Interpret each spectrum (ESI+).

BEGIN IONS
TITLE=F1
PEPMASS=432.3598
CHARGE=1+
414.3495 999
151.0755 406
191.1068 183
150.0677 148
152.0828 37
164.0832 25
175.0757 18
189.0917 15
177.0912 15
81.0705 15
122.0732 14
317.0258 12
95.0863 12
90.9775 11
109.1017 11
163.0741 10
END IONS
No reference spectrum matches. Tentative formulas, best first: C24H51NO3P+ (87% of fragment height). Losses from the precursor: H2O to 414.3495. RT 7.9 min.

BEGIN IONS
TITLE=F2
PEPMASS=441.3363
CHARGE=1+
441.3371 999 precursor
305.2469 212
135.1171 206
395.3321 199 C28H43O+ (CH2O2 lost)
423.3264 119 C29H43O2+ (H2O lost)
95.0861 115 C7H11+
161.0966 102 C11H13O+
149.1328 90 C11H17+
373.2117 87
81.0705 83 C6H9+
109.1016 77 C8H13+
173.0968 76 C12H13O+
121.1015 72
97.0654 58 C6H9O+
123.1169 52 C9H15+
175.1118 49 C12H15O+
161.1331 45 C12H17+
163.1484 42 C12H19+
93.0704 41 C7H9+
177.1637 41 C13H21+
159.1167 40 C12H15+
269.1889 39
END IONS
Composition C29H45O3+; not identified further. Class: Steroids and steroid derivatives. (p = 1.00). RT 7.4 min.

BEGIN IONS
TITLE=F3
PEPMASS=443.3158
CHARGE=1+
151.0755 999 C9H11O2+
191.1068 409 C12H15O2+
205.1225 247 C13H17O2+
95.0861 111 C7H11+
177.0912 102 C11H13O2+
165.0911 85 C10H13O2+
81.0706 62 C6H9+
443.3112 53
109.1015 53 C8H13+
425.3017 50
237.1848 46 C15H25O2+
219.1369 39
149.1324 36
121.1015 36
189.0913 32
135.1167 31
107.0860 27
97.1019 24
123.1169 22
123.0809 22
83.0862 21
305.2478 19
END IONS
Tentatively CC(=CCCC1(C)CCc2c(C)c(O)cc(C)c2O1)CCC=C(C)CCCC(C)C(=O)O or a related isomer (C28H42O4, [M+H]+). Class: Prenol lipids. (p = 0.51). RT 7.3 min.
Structure candidates for C28H42O4 [M+H]+, most likely first: CC(=CCCC1(C)CCc2c(C)c(O)cc(C)c2O1)CCC=C(C)CCCC(C)C(=O)O: 0.08; COc1cc(C)c2c(c1)CCC(C)(CCC=C(C)CCC=C(C)CCCC(C)C(=O)O)O2: 0.08; CC(=CCCC1(C)CCc2cc(O)c(C)c(C)c2O1)CCC=C(C)CCCC(C)C(=O)O (in silico): 0.07; COC(=O)C(C)CCCC(C)=CCCC(C)=CCCC1(C)CCc2cc(O)cc(C)c2O1: 0.04; something else: 0.73

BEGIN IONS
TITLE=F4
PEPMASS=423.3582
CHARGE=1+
294.2793 999 C19H36NO+
322.2736 532
199.1443 205 C10H19N2O2+
165.0911 189 C10H13O2+
317.0496 73
411.4082 65
174.1045 59
345.8803 55
147.1178 54 C11H15+
125.0230 53 C6H5O3+
151.1633 51
END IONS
Best ion formula, uncertain: C25H47N2O3+. (p = 0.77). RT 7.5 min.

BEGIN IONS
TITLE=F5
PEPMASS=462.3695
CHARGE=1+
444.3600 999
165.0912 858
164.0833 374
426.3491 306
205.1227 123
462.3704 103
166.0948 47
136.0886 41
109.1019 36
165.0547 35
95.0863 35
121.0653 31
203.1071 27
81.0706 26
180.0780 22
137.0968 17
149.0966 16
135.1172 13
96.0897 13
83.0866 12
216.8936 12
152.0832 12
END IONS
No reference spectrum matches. Tentative formulas, best first: C27H48N3O3+ (84% of fragment height); C25H53NO4P+ (75% of fragment height). The first would be C27H47N3O3 as [M+H]+. Assuming C27H48N3O3+: peaks explained: 444.3600 C27H46N3O2+, 426.3491 C27H44N3O+, 205.1227 C13H17O2+, 165.0912 C10H13O2+. Losses from the precursor: H2O to 444.3600, 2 H2O to 426.3491. RT 7.4 min.

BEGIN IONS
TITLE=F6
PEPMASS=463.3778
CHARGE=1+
165.0911 999 C10H13O2+
427.3572 258 C29H47O2+ (2 H2O lost)
205.1222 142 C13H17O2+
83.0862 84 C6H11+
149.0962 84 C10H13O+
163.1118 76 C11H15O+
97.1016 75 C7H13+
95.0861 57 C7H11+
177.0911 56 C11H13O2+
81.0706 56 C6H9+
203.1067 53 C13H15O2+
191.1075 52 C12H15O2+
231.1393 40 C15H19O2+
219.1376 38
109.1015 35
345.2782 33
203.1434 31
175.1119 31
111.1171 25
189.0910 24
137.0961 24
445.3636 23
END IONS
Tentatively Cc1c(C)c2c(c(C)c1O)CCC(C)(CCCC(C)CCCC(C)(O)CCCC(C)(C)O)O2 or a related isomer (C29H50O4, [M+H]+). Class: Prenol lipids. (p = 0.51). RT 7.6 min.
Structure candidates for C29H50O4 [M+H]+, most likely first: Cc1c(C)c2c(c(C)c1O)CCC(C)(CCCC(C)CCCC(C)(O)CCCC(C)(C)O)O2: 0.15; Cc1c(C)c2c(c(C)c1O)CCC(C)(CCCC(C)CC(O)CC(C)CCCC(C)(C)O)O2: 0.05; something else: 0.80

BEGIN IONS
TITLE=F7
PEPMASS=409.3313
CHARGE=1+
165.0911 999 C10H13O2+
85.1018 934 C6H13+
151.0756 920 C9H11O2+
177.0912 707 C11H13O2+
191.1071 416 C12H15O2+
163.0755 380 C10H11O2+
179.1071 372 C11H15O2+
205.1227 234 C13H17O2+
215.1437 197 C15H19O+
201.1275 171 C14H17O+
219.1383 169 C14H19O2+
193.1223 164 C12H17O2+
247.1696 157
95.0861 146 C7H11+
251.1642 129 C15H23O3+
233.1539 128
229.1588 126
409.3307 124 precursor
195.1020 122 C11H15O3+
119.0861 120 C9H11+
181.0858 117 C10H13O3+
105.0704 116 C8H9+
END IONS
Best ion formula, uncertain: C25H45O4+. This spectrum alone may not be enough to confirm it. (p = 0.64). RT 7.9 min.

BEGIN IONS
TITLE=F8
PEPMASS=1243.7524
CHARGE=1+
186.0762 999 C8H12NO4+
204.0868 984 C8H14NO5+
366.1398 856 C14H24NO10+
138.0551 641 C7H8NO2+
144.0657 578 C6H10NO3+
126.0552 496 C6H8NO2+
264.2686 250 C18H34N+
168.0655 211 C8H10NO3+
84.0450 108 C4H6NO+
98.0606 96 C5H8NO+
96.0449 76 C5H6NO+
536.5063 69
127.0391 59 C6H7O3+
252.2690 54 C17H34N+
97.0289 52 C5H5O2+
108.0453 48 C6H6NO+
518.4941 36
109.0288 26
282.2795 20
264.2953 18
85.0294 17
150.0563 15
END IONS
Tentatively iGb4Cer t18:0/16:1, CCCCCCC=CCCCCCCCC(=O)NC(COC1OC(CO)C(OC2OC(CO)C(O)C(OC3OC(CO)C(O)C(OC4OC(CO)C(O)C(O)C4NC(C)=O)C3O)C2O)C(O)C1O)C(O)C(O)CCCCCCCCCCCCCC or a related isomer (C60H110N2O24, [M+H]+). Class: Sphingolipids. (p = 0.52). RT 7.7 min.

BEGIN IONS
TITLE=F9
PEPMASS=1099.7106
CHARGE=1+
204.0868 999 C8H14NO5+
186.0762 541 C8H12NO4+
126.0552 365 C6H8NO2+
554.5148 347
138.0551 337 C7H8NO2+
144.0656 328 C6H10NO3+
572.5253 311
282.2792 211 C18H36NO+
168.0658 136 C8H10NO3+
264.2682 116
366.1411 78 C14H24NO10+
84.0451 72 C4H6NO+
536.5032 66
300.2903 64 C18H38NO2+
98.0607 53 C5H8NO+
96.0448 52 C5H6NO+
252.2688 31
265.2531 28
127.0394 26
97.0291 26
86.0606 22
109.0287 21
END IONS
Best ion formula, uncertain: C54H103N2O20+. (p = 0.80). RT 7.7 min.

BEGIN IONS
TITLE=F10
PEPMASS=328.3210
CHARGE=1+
328.3213 999 precursor
311.2943 690
310.3117 195 C20H40NO+ (H2O lost)
95.0860 162 C7H11+
81.0707 135 C6H9+
85.1018 127 C6H13+
279.2318 94
109.1014 91 C8H13+
97.1016 81 C7H13+
83.0860 52 C6H11+
311.2612 48
123.1170 42 C9H15+
257.1260 39
203.1083 29
196.2051 28
END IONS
Composition C20H42NO2+; not identified further. Class: Organonitrogen compounds. (p = 1.00). RT 7.4 min.

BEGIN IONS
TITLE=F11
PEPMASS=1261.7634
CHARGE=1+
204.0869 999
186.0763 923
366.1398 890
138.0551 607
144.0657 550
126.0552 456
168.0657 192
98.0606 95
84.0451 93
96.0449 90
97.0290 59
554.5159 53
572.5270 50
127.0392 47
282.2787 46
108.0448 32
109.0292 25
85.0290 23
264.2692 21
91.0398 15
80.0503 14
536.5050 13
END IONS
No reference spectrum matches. No confident formula. Low-mass fragments fit 168.0657 C8H10NO3+, 144.0657 C6H10NO3+, 138.0551 C7H8NO2+, 126.0552 C6H8NO2+, 98.0606 C5H8NO+, 97.0290 C5H5O2+, 96.0449 C5H6NO+, 84.0451 C4H6NO+. RT 7.5 min.

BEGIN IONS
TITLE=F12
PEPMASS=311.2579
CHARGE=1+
279.2323 999 C18H31O2+ (CH4O lost)
270.2793 619
81.0706 532 C6H9+
95.0861 464 C7H11+
183.1381 379 C11H19O2+
109.1016 331 C8H13+
169.1230 330 C10H17O2+
147.1169 326 C11H15+
261.2217 256 C18H29O+ (CH6O2 lost)
99.0809 248 C6H11O+
123.1173 237 C9H15+
121.1014 190
135.1169 167
141.1275 161 C9H17O+
127.1117 160 C8H15O+
107.0858 143 C8H11+
153.1273 122 C10H17O+
243.2110 119 C18H27+ (CH8O3 lost)
133.1010 110 C10H13+
251.2367 108 C17H31O+ (C2H4O2 lost)
165.1276 103 C11H17O+
93.0704 96 C7H9+
END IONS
A weak lead: FA 18:2;O methyl ester, C19H34O3, [M+H]+. (p = 0.51). RT 7.4 min.

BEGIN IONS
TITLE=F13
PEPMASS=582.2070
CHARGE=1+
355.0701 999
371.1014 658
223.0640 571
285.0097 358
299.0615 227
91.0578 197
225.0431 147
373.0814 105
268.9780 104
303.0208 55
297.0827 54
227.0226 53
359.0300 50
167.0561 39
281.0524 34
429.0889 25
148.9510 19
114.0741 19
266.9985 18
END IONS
Likely siloxane background ion. (p = 0.95). RT 7.8 min.

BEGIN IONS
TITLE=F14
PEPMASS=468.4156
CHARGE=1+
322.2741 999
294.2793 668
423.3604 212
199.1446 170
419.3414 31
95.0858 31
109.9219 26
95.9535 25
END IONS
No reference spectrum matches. Tentative formulas, best first: C27H54N3O3+ (85% of fragment height). The first would be C27H53N3O3 as [M+H]+. Assuming C27H54N3O3+: fragment formulas: 423.3604 C25H47N2O3+, 322.2741 C20H36NO2+, 294.2793 C19H36NO+, 199.1446 C10H19N2O2+. RT 7.6 min.

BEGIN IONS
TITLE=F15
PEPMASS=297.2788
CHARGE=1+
247.2422 999 C18H31+ (CH6O2 lost)
135.1170 805
265.2527 752 C18H33O+ (CH4O lost)
121.1015 730
95.0861 690 C7H11+
97.1017 657 C7H13+
83.0862 631 C6H11+
81.0706 612 C6H9+
149.1326 585 C11H17+
107.0860 447 C8H11+
109.1016 394 C8H13+
163.1482 352 C12H19+
93.0704 334 C7H9+
111.1172 308 C8H15+
97.0654 268 C6H9O+
177.1638 219
111.0808 208 C7H11O+
85.1018 192 C6H13+
123.1170 184 C9H15+
297.2795 167 precursor
125.0964 166 C8H13O+
191.1796 150
END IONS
Ion C19H37O2+, likely [M+H]+ of C19H36O2; structure open. Class: Fatty Acyls. (p = 0.84). RT 7.5 min.

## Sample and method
Organism: Mus musculus
Acquired on: Q Exactive
Time: day 12
Material: feces
Method: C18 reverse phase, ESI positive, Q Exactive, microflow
Extract: methanol-water (4:1)
Diet phase: returned to normal diet
Health: healthy
Treatment: iron-supplemented diet (0.6% Fe)
Project: 09182020 Mouse diet study microflow
Tags: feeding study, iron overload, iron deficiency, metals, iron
